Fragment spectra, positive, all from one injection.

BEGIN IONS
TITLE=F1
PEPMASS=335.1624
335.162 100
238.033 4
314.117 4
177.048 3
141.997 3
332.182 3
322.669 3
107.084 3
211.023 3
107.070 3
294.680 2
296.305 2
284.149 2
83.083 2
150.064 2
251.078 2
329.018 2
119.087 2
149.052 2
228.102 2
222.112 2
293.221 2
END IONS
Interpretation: Ion formula C20H24NaO3+; adduct and structure open. This ion alone may not settle the call. RT = 8.6 min

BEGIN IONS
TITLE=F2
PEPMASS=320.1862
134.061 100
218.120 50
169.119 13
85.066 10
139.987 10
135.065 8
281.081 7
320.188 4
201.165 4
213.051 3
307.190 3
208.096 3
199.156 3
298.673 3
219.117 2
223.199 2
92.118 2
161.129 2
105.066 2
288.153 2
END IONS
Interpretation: Tentative composition C18H26NO4+. A better scan would help confirm this. RT = 8.6 min

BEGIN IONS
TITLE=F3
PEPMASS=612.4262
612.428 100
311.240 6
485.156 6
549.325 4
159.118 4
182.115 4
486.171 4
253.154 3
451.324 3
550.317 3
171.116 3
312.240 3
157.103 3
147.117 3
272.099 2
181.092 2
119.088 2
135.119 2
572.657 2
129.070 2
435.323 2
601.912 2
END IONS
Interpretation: Small ions: 147.117 C11H15+, 129.070 C10H9+. RT = 8.6 min

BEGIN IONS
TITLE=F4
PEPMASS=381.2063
381.206 100 precursor
259.097 51 C15H15O4+
339.159 28 C21H23O4+
203.035 25 C11H7O4+
135.116 19 C10H15+
217.050 17 C12H9O4+
273.113 12 C16H17O4+
247.097 12 C14H15O4+
313.143 12 C19H21O4+
325.146 9
257.081 9 C15H13O4+
260.102 8
175.039 8 C10H7O3+
297.111 8
107.085 7 C8H11+
283.096 7 C17H15O4+
340.163 6
287.126 6
323.133 4
231.067 4
109.101 4 C8H13+
338.153 4
END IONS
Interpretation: Ion C24H29O4+, likely [M+H]+ of C24H28O4; structure open. RT = 8.7 min.
Chance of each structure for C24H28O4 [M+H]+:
- Kinocoumarin, C=CC(C)(C)C1=Cc2c(c(C(C)(C)C=C)c3oc(=O)ccc3c2O)OC1(C)C, p=8%
- Clausarin, C=CC(C)(C)c1cc2c(O)c3c(c(C(C)(C)C=C)c2oc1=O)OC(C)(C)C=C3, p=6%
- something else, p=86%

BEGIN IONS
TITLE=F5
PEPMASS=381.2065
381.205 100 precursor
259.097 58 C15H15O4+
339.162 29
313.144 28 C19H21O4+
135.117 27 C10H15+
203.034 27 C11H7O4+
273.111 19
217.050 15 C12H9O4+
247.097 12 C14H15O4+
340.166 9
257.082 9
283.097 9 C17H15O4+
107.085 8
363.267 8
297.113 7 C18H17O4+
325.145 6 C20H21O4+
204.037 6
287.127 6
260.100 5
323.127 5 C20H19O4+
175.038 5
241.050 4 C14H9O4+
END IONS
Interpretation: Ion C24H29O4+, likely [M+H]+ of C24H28O4; structure open. RT = 8.7 min.
Chance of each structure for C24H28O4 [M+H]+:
- Kinocoumarin, C=CC(C)(C)C1=Cc2c(c(C(C)(C)C=C)c3oc(=O)ccc3c2O)OC1(C)C, p=8%
- Clausarin, C=CC(C)(C)c1cc2c(O)c3c(c(C(C)(C)C=C)c2oc1=O)OC(C)(C)C=C3, p=6%
- something else, p=86%

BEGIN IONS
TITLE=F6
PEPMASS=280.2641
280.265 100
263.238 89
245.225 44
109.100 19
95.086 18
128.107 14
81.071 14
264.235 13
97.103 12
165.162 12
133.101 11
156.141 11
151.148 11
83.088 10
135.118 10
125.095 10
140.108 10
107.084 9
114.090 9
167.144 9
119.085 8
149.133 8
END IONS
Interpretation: A weak lead: FA 18:2 amide, C18H33NO, [M+H]+. RT = 8.7 min

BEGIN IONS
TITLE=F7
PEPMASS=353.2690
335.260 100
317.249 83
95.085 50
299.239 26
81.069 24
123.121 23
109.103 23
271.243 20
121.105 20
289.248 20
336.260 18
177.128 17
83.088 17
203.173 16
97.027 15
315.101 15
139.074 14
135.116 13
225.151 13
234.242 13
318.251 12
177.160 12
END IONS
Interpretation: Ion formula C21H37O4+; adduct and structure open. RT = 8.7 min

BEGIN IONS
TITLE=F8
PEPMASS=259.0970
259.097 100 precursor
229.050 19 C13H9O4+
217.050 8 C12H9O4+
205.049 8 C11H9O4+
227.070 6 C14H11O3+
189.054 6 C11H9O3+
201.055 4 C12H9O3+
230.055 4
202.026 3 C11H6O4+•
243.065 3 C14H11O4+
244.070 3
217.086 3 C13H13O3+
226.065 2
161.062 2
173.060 2 C11H9O2+
213.057 2
172.072 2
218.056 2
206.054 1
171.079 1
215.034 1 C12H7O4+
177.062 1
END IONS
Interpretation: Ion C15H15O4+, likely [M+H]+ of C15H14O4; structure open. RT = 8.7 min.
Chance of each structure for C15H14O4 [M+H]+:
- Xanthoxyletin, COc1c2c(cc3oc(=O)ccc13)OC(C)(C)C=C2, p=24%
- 5-Methoxyseselin, COc1cc2c(c3oc(=O)ccc13)C=CC(C)(C)O2, p=7%
- something else, p=69%

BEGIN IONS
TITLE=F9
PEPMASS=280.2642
280.264 100 precursor
263.236 78 C18H31O+
245.227 55 C18H29+
95.087 25
151.150 15
83.086 15 C6H11+
165.166 14
121.101 13 C9H13+
147.118 13 C11H15+
123.120 13
81.071 13 C6H9+
119.085 12 C9H11+
224.202 12 C14H26NO+
97.101 11 C7H13+
149.132 11 C11H17+
93.069 11
179.182 11
135.115 10
264.242 9
142.121 9
137.100 9
107.088 7
END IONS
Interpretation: A weak lead: FA 18:2 amide, C18H33NO, [M+H]+. RT = 8.7 min

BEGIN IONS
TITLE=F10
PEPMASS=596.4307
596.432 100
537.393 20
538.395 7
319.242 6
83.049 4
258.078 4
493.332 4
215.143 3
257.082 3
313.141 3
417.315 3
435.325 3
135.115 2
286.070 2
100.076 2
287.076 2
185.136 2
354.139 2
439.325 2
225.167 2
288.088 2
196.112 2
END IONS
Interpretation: Small ions: 100.076 C5H10NO+, 83.049 C5H7O+. RT = 8.7 min

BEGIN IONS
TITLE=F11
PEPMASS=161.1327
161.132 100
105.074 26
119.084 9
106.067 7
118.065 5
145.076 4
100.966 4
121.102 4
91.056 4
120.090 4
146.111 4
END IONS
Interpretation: Ion formula C12H17+; adduct and structure open. A better scan would help confirm this. RT = 8.7 min

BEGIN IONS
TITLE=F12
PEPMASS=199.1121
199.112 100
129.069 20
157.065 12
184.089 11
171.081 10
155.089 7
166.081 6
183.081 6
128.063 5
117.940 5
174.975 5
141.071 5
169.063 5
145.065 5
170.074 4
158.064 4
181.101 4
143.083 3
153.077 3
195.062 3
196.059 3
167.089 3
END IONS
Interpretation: Ion formula C14H15O+; adduct and structure open. A better scan would help confirm this. RT = 8.7 min

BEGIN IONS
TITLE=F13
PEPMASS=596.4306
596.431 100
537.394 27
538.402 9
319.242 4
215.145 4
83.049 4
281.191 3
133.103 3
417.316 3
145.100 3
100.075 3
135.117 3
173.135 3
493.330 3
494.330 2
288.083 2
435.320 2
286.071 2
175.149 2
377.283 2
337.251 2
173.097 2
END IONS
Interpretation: Small ions: 135.117 C10H15+, 83.049 C5H7O+. RT = 8.7 min

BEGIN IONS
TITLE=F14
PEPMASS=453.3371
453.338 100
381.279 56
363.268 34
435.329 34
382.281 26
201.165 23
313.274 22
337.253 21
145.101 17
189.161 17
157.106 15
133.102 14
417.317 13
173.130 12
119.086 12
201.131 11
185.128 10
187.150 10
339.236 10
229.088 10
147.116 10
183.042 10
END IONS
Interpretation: Ion formula C30H45O3+; adduct and structure open. RT = 8.7 min

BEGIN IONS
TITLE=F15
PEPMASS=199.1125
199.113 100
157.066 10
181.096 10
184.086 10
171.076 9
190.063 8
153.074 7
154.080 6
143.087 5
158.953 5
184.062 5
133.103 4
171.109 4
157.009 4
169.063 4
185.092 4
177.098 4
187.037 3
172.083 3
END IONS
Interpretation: Ion formula C14H15O+; adduct and structure open. A better scan would help confirm this. RT = 8.7 min

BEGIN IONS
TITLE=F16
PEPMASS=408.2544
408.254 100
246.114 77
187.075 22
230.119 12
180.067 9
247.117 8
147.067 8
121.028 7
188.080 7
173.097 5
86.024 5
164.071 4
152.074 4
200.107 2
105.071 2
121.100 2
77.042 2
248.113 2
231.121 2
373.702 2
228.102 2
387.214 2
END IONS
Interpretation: Small ions: 147.067 C7H7N4+, 121.028 C7H5O2+, 86.024 C3H4NO2+. RT = 8.7 min

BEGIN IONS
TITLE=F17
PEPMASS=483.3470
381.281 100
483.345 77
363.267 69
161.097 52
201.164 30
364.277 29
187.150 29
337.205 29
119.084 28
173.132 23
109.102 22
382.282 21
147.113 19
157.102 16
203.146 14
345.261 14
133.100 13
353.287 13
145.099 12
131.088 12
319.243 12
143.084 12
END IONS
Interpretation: Tentative composition C31H47O4+. A better scan would help confirm this. RT = 8.8 min

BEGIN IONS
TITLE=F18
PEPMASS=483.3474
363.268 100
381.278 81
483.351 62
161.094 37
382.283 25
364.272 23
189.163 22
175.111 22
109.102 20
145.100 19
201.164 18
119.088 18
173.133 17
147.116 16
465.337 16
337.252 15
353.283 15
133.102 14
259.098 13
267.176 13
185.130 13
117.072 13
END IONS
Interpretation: Neutral losses: H2O to 465.337. Small ions: 173.133 C13H17+, 133.102 C10H13+. RT = 8.8 min

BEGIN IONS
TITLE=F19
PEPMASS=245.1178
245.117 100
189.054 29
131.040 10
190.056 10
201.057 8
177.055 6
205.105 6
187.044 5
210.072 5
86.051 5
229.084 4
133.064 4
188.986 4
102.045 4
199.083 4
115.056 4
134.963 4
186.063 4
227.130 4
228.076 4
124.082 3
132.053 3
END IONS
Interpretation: Tentative composition C15H17O3+. RT = 8.8 min

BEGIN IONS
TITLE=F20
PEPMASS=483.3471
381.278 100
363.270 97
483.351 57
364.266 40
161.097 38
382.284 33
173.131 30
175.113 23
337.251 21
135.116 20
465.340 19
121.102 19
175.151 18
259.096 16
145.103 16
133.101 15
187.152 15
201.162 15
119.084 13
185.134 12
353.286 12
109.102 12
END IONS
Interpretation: Small ions: 133.101 C10H13+. RT = 8.8 min

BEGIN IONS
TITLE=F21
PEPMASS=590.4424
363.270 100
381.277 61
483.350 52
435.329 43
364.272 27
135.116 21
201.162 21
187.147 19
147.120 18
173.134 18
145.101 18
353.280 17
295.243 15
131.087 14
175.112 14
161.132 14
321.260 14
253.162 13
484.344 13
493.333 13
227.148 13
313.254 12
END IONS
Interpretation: Tentative composition C35H60NO6+. Much of the strong signal is not assigned to this ion. RT = 8.8 min

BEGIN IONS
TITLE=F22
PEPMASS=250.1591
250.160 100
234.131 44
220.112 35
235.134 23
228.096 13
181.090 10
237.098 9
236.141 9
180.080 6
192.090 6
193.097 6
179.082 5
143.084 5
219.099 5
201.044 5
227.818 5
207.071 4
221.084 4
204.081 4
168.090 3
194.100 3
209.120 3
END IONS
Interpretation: Ion formula C18H20N+; adduct and structure open. A better scan would help confirm this. RT = 8.9 min

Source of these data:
Species: Citrus sinensis
MS platform: maXis 4G
Preparation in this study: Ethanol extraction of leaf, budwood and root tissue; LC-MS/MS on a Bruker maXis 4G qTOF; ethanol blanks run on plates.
Setting: orchard grove
Material: Roots
Disease rating: 4
Genotype: rootstock Swingle
Health: Sick
Strain: Valencia scion
Extract: ethanol
Dataset: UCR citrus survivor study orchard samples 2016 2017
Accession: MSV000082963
